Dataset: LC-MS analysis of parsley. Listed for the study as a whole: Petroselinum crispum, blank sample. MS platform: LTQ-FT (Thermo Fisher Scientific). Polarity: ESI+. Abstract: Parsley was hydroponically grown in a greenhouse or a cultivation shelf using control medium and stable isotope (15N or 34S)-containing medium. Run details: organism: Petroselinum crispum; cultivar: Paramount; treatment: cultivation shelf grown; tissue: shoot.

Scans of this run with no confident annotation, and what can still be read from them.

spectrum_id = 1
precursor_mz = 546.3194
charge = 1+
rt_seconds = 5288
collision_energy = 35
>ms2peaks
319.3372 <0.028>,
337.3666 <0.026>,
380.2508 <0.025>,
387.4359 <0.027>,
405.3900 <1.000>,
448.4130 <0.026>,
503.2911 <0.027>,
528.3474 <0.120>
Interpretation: Tentative composition C27H49NO8P+. A better scan would help confirm this. Some main peaks are unassigned, so the spectrum may be mixed.

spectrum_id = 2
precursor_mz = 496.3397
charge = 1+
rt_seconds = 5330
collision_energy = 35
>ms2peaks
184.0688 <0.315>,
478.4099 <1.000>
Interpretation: Tentative composition C24H51NO7P+. A better scan would help confirm this. Some main peaks are unassigned, so the spectrum may be mixed.

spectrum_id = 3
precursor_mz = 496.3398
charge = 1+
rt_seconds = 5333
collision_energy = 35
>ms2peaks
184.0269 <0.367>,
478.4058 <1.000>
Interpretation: Tentative composition C24H51NO7P+. A better scan would help confirm this. Some main peaks are unassigned, so the spectrum may be mixed.

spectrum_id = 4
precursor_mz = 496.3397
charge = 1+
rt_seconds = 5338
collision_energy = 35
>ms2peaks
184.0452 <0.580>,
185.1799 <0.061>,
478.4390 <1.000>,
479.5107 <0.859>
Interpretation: Tentative composition C24H51NO7P+. A better scan would help confirm this. Some main peaks are unassigned, so the spectrum may be mixed.

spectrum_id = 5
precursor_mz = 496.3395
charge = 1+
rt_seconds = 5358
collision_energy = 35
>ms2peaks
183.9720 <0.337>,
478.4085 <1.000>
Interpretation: Tentative composition C24H51NO7P+. A better scan would help confirm this. Some main peaks are unassigned, so the spectrum may be mixed.

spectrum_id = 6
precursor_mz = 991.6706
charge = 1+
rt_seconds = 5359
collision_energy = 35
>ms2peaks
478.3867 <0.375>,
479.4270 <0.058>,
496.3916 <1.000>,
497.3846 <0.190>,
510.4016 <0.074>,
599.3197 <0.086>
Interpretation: Tentatively the lipid LPC 16:0 (C24H50NO7P, [2M+H]+). This ion alone may not settle the call.
Annotated peaks: 510.4016 C26H56NO8+

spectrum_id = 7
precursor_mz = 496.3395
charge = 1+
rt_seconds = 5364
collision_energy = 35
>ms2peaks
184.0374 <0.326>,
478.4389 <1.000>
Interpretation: Tentative composition C24H51NO7P+. A better scan would help confirm this. Some main peaks are unassigned, so the spectrum may be mixed.

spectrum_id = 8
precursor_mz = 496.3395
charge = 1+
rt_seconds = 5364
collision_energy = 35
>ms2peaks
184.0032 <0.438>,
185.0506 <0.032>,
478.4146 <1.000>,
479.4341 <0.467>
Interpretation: Tentative composition C24H51NO7P+. Some main peaks are unassigned, so the spectrum may be mixed.

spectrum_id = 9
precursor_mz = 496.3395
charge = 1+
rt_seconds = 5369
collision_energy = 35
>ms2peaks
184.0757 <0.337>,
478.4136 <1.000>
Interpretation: Tentative composition C24H51NO7P+. Some main peaks are unassigned, so the spectrum may be mixed.

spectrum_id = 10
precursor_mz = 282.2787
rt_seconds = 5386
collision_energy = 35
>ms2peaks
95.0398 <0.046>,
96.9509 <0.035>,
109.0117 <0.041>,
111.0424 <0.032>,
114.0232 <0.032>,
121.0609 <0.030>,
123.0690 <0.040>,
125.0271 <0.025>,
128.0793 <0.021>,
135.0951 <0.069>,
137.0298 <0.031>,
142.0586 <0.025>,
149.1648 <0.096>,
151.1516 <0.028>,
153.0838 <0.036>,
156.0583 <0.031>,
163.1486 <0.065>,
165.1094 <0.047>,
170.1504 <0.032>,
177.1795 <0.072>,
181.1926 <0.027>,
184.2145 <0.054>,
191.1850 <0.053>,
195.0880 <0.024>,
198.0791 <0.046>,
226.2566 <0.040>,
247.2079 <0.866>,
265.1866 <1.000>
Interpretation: Tentative composition C18H36NO+. A better scan would help confirm this. Some main peaks are unassigned, so the spectrum may be mixed.

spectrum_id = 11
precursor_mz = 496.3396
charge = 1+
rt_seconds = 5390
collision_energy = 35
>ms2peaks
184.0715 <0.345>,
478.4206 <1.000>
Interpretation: Tentative composition C24H51NO7P+. A better scan would help confirm this. Some main peaks are unassigned, so the spectrum may be mixed.

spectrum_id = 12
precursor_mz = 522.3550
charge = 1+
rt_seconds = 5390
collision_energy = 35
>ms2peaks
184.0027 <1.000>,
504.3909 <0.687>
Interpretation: Composition C26H53NO7P+; not identified further. A better scan would help confirm this.

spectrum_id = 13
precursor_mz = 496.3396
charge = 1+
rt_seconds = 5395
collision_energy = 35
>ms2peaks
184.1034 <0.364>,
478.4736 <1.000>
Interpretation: Tentative composition C24H51NO7P+. A better scan would help confirm this. Some main peaks are unassigned, so the spectrum may be mixed.

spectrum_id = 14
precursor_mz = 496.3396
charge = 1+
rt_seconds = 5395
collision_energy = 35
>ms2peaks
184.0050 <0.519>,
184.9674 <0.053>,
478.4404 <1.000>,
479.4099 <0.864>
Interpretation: Tentative composition C24H51NO7P+. A better scan would help confirm this. Some main peaks are unassigned, so the spectrum may be mixed.

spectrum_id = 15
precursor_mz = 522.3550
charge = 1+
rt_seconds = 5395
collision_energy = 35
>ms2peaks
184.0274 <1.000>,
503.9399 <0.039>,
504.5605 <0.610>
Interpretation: Tentative composition C26H53NO7P+. A better scan would help confirm this.

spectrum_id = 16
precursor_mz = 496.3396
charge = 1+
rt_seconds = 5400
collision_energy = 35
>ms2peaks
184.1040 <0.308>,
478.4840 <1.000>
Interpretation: Tentative composition C24H51NO7P+. A better scan would help confirm this. Some main peaks are unassigned, so the spectrum may be mixed.

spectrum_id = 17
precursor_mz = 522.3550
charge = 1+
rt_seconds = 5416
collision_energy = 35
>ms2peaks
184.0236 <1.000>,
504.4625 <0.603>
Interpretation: Tentative composition C26H53NO7P+. A better scan would help confirm this.

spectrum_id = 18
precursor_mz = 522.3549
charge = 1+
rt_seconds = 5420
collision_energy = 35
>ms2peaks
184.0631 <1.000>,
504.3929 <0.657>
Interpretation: Tentative composition C26H53NO7P+. A better scan would help confirm this.

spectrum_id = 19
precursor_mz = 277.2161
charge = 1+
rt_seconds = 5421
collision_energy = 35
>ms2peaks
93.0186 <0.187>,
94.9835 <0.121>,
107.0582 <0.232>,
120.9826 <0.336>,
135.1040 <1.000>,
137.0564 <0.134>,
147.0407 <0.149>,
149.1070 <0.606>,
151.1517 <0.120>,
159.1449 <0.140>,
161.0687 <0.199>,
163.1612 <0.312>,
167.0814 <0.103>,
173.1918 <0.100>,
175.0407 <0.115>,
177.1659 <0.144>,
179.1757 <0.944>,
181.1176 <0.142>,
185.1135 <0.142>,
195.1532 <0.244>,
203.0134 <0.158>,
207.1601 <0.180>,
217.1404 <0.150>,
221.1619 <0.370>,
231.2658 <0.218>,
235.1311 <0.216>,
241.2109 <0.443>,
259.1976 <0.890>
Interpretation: No formula scored well. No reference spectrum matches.
